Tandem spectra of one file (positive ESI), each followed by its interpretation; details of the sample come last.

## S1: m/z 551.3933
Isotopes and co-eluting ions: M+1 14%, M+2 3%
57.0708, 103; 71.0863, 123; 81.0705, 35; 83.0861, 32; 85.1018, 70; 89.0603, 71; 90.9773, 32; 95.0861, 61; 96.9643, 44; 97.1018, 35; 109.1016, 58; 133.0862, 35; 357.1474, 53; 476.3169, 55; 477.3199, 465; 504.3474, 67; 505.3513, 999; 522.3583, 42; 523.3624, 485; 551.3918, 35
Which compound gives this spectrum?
Low-mass fragments fit 109.1016 C8H13+, 95.0861 C7H11+, 89.0603 C4H9O2+, 85.1018 C6H13+, 71.0863 C5H11+. Formula candidates: C36H55O2S+ 0.09. Observed at 5.8 min. CE 27.5.

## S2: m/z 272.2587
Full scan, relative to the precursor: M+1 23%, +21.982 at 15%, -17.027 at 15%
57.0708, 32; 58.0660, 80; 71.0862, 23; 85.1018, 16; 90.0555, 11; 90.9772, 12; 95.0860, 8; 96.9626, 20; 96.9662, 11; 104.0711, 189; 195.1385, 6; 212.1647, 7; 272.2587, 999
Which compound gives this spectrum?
Tentatively 2-(Dodecyldimethylammonio)acetate, CCCCCCCCCCCC[N+](C)(C)CC(=O)[O-] or a related isomer (C16H33NO2, [M+H]+). Likely class: Carboxylic acids and derivatives. Confidence 0.70. Observed at 5.8 min. CE 27.5.
Possible structures for C16H33NO2 [M+H]+ (probability): 2-(Dodecyldimethylammonio)acetate, CCCCCCCCCCCC[N+](C)(C)CC(=O)[O-] (0.70) | none of these (0.30)

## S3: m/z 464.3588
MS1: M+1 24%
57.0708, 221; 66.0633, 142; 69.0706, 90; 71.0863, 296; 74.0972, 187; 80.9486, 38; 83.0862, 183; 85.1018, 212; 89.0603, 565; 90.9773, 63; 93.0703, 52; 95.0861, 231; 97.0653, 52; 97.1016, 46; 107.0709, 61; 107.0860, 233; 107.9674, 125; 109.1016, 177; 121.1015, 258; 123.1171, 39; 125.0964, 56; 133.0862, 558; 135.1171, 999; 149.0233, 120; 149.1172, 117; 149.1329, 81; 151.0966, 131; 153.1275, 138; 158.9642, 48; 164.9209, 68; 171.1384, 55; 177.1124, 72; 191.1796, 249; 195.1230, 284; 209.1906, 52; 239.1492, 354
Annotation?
Tentative composition C24H50NO7+. The call may need more than this one scan. Confidence 0.81. Observed at 5.8 min. CE 27.5.
Possible structures for C24H46O7 [M+NH4]+ (probability): Tetraethylene glycol di(2-ethylhexanoate), CCCCC(CC)C(=O)OCCOCCOCCOCCOC(=O)C(CC)CCCC (0.48) | 2-[2-[2-(2-octanoyloxyethoxy)ethoxy]ethoxy]ethyl octanoate, CCCCCCCC(=O)OCCOCCOCCOCCOC(=O)CCCCCCC (0.03) | none of these (0.49)

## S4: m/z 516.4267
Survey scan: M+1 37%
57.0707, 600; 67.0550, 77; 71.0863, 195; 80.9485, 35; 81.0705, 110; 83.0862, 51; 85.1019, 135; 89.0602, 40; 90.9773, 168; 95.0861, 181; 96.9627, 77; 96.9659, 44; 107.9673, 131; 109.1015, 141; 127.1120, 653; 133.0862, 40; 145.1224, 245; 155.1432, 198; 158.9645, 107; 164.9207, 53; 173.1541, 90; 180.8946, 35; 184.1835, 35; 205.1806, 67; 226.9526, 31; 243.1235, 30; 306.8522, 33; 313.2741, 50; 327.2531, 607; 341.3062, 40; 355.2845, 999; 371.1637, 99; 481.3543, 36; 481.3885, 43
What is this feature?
Composition C29H58NO6+; not identified further. Likely class: Glycerolipids. Confidence 1.00. Observed at 5.8 min. CE 27.5.

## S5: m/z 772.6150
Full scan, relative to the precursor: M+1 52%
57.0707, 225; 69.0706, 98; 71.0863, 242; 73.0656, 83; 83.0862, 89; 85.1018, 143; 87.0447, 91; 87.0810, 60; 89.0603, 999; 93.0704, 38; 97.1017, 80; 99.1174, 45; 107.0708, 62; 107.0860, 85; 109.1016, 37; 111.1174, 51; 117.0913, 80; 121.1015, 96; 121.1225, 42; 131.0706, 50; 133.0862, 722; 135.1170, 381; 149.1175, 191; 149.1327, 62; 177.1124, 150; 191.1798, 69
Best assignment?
Tentatively CCCCCCCCCCCCCCCCCCOCCOCCOCCOCCOCCOCCOCCOCCOCCOCCOCCO or a related isomer (C40H82O12, [M+NH4]+). Confidence 0.52. Observed at 5.8 min. CE 27.5.
Possible structures for C40H82O12 [M+NH4]+ (probability): CCCCCCCCCCCCCCCCCCOCCOCCOCCOCCOCCOCCOCCOCCOCCOCCOCCO (0.41) | CCCCCCCCCCCCCCOCC(C)OCC(C)OCC(C)OCC(C)OCCOCCOCCOCCOCCOCCOCCO (in silico) (0.04) | none of these (0.55)

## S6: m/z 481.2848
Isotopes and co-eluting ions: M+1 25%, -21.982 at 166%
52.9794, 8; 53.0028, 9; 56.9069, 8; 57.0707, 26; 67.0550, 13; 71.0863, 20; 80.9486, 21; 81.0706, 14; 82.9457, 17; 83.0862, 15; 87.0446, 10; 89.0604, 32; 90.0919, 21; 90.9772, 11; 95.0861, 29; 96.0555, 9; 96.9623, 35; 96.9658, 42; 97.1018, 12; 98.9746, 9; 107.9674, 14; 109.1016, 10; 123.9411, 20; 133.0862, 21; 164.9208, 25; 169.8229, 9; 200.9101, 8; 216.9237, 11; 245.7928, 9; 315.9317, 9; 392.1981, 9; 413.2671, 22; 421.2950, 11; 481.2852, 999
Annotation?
Tentative composition C28H43NaO3P+. This ion alone may not settle the call. Observed at 5.9 min. CE 27.5.

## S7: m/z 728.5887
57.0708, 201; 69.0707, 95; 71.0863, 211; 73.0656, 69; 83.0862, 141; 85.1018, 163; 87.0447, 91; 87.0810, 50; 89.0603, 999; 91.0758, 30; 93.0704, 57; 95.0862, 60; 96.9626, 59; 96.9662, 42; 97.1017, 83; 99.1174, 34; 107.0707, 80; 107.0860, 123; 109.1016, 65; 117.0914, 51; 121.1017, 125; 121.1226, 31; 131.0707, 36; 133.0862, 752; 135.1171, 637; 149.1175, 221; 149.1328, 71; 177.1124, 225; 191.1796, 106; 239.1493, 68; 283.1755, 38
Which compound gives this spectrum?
Assigned ions: 149.1175 C7H17O3+, 85.1018 C6H13+, 71.0863 C5H11+, 57.0708 C4H9+. Tentatively CCCCCCCCCCCCCCCCCCOCCOCCOCCOCCOCCOCCOCCOCCOCCOCCO or a related isomer (C38H78O11, [M+NH4]+). Likely class: Organooxygen compounds. Confidence 0.51. The spectrum may be mixed. Observed at 5.9 min. CE 27.5.
Possible structures for C38H78O11 [M+NH4]+ (probability): CCCCCCCCCCCCCCCCCCOCCOCCOCCOCCOCCOCCOCCOCCOCCOCCO (0.41) | CCCCCCCCCCCCCCCOCC(C)OCC(C)OCC(C)OCCOCCOCCOCCOCCOCCOCCO (0.13) | none of these (0.46)

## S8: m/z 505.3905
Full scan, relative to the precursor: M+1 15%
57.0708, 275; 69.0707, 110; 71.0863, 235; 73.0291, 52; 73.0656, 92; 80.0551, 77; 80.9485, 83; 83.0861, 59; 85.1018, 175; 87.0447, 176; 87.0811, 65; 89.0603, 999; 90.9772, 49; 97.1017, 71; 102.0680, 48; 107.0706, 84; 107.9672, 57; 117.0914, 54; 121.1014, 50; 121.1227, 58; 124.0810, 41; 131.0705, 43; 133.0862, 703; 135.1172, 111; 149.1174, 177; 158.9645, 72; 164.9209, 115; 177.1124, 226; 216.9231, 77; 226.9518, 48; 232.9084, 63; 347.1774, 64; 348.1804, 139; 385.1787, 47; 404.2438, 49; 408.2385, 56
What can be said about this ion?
Low-mass fragments fit 149.1174 C7H17O3+, 133.0862 C6H13O3+, 89.0603 C4H9O2+, 87.0447 C4H7O2+, 71.0863 C5H11+. Observed at 5.9 min. CE 27.5.

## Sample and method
Organism or sample type: Homo sapiens
MS platform: Thermo Q Exactive Orbitrap
Extract: hexane phase (neutral lipids)
Clinical group: healthy
Material: adipose tissue
This injection: sample source: Abdominal WAT; chromatography: Reversed phase; Thermo Accucore C18 (150 x 2.1mm,2.6um); extraction phase: HEX
Dataset: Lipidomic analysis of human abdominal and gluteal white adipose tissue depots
